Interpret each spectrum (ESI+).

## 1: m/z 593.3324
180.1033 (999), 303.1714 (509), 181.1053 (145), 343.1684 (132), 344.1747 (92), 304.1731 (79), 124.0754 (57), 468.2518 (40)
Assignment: Tentatively Urobilinogen, CCC1=C(C)C(Cc2[nH]c(Cc3[nH]c(CC4NC(=O)C(C)=C4CC)c(C)c3CCC(=O)O)c(CCC(=O)O)c2C)NC1=O (C33H44N4O6, [M+H]+). Class: Tetrapyrroles and derivatives. Estimated probability 0.65. Observed at 5.3 min.
Annotated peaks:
- 180.1033 C10H14NO2+
- 303.1714 C17H23N2O3+
- 343.1684 C19H23N2O4+
Chance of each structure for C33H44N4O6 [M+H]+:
- Urobilinogen, CCC1=C(C)C(Cc2[nH]c(Cc3[nH]c(CC4NC(=O)C(C)=C4CC)c(C)c3CCC(=O)O)c(CCC(=O)O)c2C)NC1=O, p=0.65
- CCC1=C(C)C(Cc2[nH]c(Cc3[nH]c(CC4NC(=O)C(CC)=C4C)c(C)c3CCC(=O)O)c(CCC(=O)O)c2C)NC1=O, p=0.06
- not listed, p=0.29

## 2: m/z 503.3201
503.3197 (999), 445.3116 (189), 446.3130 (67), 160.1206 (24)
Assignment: Tentative composition C24H48NaO9+. This scan alone may not settle the call. Observed at 6.7 min.

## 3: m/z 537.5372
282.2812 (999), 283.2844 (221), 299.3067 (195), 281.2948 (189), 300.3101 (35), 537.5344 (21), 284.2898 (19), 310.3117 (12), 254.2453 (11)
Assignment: [M+H]+ of C34H68N2O2; a weak lead is N-[2-(hexadecanoylamino)ethyl]hexadecanamide, CCCCCCCCCCCCCCCC(=O)NCCNC(=O)CCCCCCCCCCCCCCC or something close to it. Class: Fatty Acyls. Estimated probability 0.68. Observed at 11.4 min.
Annotated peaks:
- 282.2812 C18H36NO+
- 299.3067 C18H39N2O+
- 537.5344 C34H69N2O2+ precursor
Chance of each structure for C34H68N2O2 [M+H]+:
- N-[2-(hexadecanoylamino)ethyl]hexadecanamide, CCCCCCCCCCCCCCCC(=O)NCCNC(=O)CCCCCCCCCCCCCCC, p=0.68
- not listed, p=0.32

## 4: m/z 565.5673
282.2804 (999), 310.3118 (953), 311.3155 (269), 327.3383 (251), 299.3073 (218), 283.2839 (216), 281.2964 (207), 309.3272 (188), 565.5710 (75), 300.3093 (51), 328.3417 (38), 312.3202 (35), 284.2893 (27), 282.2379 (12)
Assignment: [M+H]+ of C36H72N2O2; probably N-[2-(hexadecanoylamino)ethyl]octadecanamide, CCCCCCCCCCCCCCCCCC(=O)NCCNC(=O)CCCCCCCCCCCCCCC or a near isomer. Class: Fatty Acyls. Estimated probability 0.73. Observed at 9.6 min.
Annotated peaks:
- 281.2964 C18H37N2+
- 282.2804 C18H36NO+
- 299.3073 C18H39N2O+
- 309.3272 C20H41N2+
- 310.3118 C20H40NO+
- 327.3383 C20H43N2O+
- 565.5710 C36H73N2O2+ precursor
Chance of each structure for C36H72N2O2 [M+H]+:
- N-[2-(hexadecanoylamino)ethyl]octadecanamide, CCCCCCCCCCCCCCCCCC(=O)NCCNC(=O)CCCCCCCCCCCCCCC, p=0.73
- not listed, p=0.27

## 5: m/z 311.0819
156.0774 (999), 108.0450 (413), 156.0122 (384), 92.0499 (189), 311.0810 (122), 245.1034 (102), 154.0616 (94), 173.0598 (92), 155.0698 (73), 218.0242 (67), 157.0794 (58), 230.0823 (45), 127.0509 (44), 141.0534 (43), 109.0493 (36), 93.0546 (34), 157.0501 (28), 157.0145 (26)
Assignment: Likely Sulfadimethoxine, COc1cc(NS(=O)(=O)c2ccc(N)cc2)nc(OC)n1 (C12H14N4O4S, [M+H]+). Class: Benzene and substituted derivatives. Estimated probability 0.79. Observed at 3.9 min.
Annotated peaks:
- 92.0499 C6H6N+ from *c1ccc(N)cc1
- 108.0450 C6H6NO+
- 127.0509 C5H7N2O2+
- 154.0616 C6H8N3O2+ from *Nc1cc(OC)nc(OC)n1
- 156.0122 C6H6NO2S+ from *S(=O)(=O)c1ccc(N)cc1
- 156.0774 C6H10N3O2+ from *Nc1cc(OC)nc(OC)n1
- 218.0242 C6H8N3O4S+ from *S(=O)(=O)Nc1cc(OC)nc(OC)n1
- 245.1034 C12H13N4O2+ (loss of H2O2S)
- 311.0810 C12H15N4O4S+ precursor
Chance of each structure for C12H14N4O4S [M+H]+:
- Sulfadimethoxine, COc1cc(NS(=O)(=O)c2ccc(N)cc2)nc(OC)n1, p=0.79
- sulphamoprine, COc1cc(OC)nc(NS(=O)(=O)c2ccc(N)cc2)n1, p=0.09
- Sulfadoxine, COc1ncnc(NS(=O)(=O)c2ccc(N)cc2)c1OC, p=0.05
- not listed, p=0.07

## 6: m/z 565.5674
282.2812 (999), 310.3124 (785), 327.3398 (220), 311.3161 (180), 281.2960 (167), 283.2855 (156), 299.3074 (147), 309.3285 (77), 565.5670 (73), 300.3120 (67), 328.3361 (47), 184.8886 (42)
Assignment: [M+H]+ of C36H72N2O2; probably N-[2-(hexadecanoylamino)ethyl]octadecanamide, CCCCCCCCCCCCCCCCCC(=O)NCCNC(=O)CCCCCCCCCCCCCCC or a near isomer. Class: Fatty Acyls. Estimated probability 0.73. Observed at 9.6 min.
Annotated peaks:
- 281.2960 C18H37N2+
- 282.2812 C18H36NO+
- 299.3074 C18H39N2O+
- 309.3285 C20H41N2+
- 310.3124 C20H40NO+
- 327.3398 C20H43N2O+
- 565.5670 C36H73N2O2+ precursor
Chance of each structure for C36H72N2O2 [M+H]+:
- N-[2-(hexadecanoylamino)ethyl]octadecanamide, CCCCCCCCCCCCCCCCCC(=O)NCCNC(=O)CCCCCCCCCCCCCCC, p=0.73
- not listed, p=0.27

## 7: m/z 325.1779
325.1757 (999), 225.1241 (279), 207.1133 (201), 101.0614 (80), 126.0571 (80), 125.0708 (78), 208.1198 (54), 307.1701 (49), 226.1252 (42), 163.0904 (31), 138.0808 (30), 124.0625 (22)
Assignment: Ion C16H25N2O5+, likely [M+H]+ of C16H24N2O5; structure open. This scan alone may not settle the call. Estimated probability 0.73. Observed at 2.8 min.
Annotated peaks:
- 125.0708 C6H9N2O+
- 207.1133 C11H15N2O2+
- 208.1198 C8H18NO5+
- 225.1241 C11H17N2O3+
- 325.1757 C16H25N2O5+ precursor
Chance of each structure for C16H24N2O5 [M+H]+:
- Z-DAP(BOC)-OL, CC(C)(C)OC(=O)NCC(CO)NC(=O)OCc1ccccc1, p=0.09
- CC(C)(C)OC(=O)NC(CO)CNC(=O)OCc1ccccc1, p=0.06
- not listed, p=0.85

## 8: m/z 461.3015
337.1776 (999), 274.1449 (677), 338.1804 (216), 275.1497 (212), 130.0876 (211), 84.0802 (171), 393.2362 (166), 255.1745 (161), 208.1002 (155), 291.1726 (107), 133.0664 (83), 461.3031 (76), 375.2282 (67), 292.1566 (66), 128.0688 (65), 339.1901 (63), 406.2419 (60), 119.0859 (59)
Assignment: Ion C26H41N2O5+, likely [M+H]+ of C26H40N2O5; structure open. Estimated probability 0.86. Observed at 5.0 min.
Annotated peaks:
- 119.0859 C9H11+
- 130.0876 C6H12NO2+
- 133.0664 C9H9O+
- 208.1002 C14H12N2+•
- 255.1745 C18H23O+
- 274.1449 C16H20NO3+
- 291.1726 C16H23N2O3+
- 292.1566 C16H22NO4+
- 337.1776 C17H25N2O5+
- 375.2282 C21H31N2O4+ (loss of C5H10O)
- 461.3031 C26H41N2O5+ precursor

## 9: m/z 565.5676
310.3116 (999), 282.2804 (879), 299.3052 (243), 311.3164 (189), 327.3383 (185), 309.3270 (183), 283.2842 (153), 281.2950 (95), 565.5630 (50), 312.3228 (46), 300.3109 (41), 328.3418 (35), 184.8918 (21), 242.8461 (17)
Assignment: [M+H]+ of C36H72N2O2; probably N-[2-(hexadecanoylamino)ethyl]octadecanamide, CCCCCCCCCCCCCCCCCC(=O)NCCNC(=O)CCCCCCCCCCCCCCC or a near isomer. Class: Fatty Acyls. Estimated probability 0.73. Observed at 9.6 min.
Annotated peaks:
- 282.2804 C18H36NO+
- 309.3270 C20H41N2+
- 310.3116 C20H40NO+
- 327.3383 C20H43N2O+
Chance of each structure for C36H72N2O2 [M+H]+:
- N-[2-(hexadecanoylamino)ethyl]octadecanamide, CCCCCCCCCCCCCCCCCC(=O)NCCNC(=O)CCCCCCCCCCCCCCC, p=0.73
- not listed, p=0.27

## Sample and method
Organism or sample type: Mus musculus
Instrument: maXis
Extract: 50% methanol
Method: C18 UHPLC maXis positive
Treatment: DREADD stimulation
Latitude and longitude as deposited: 34.15 N, 118.14 W
Genotype: TH-Cre
Time: post-injection day 5
Material: fecal pellet
Data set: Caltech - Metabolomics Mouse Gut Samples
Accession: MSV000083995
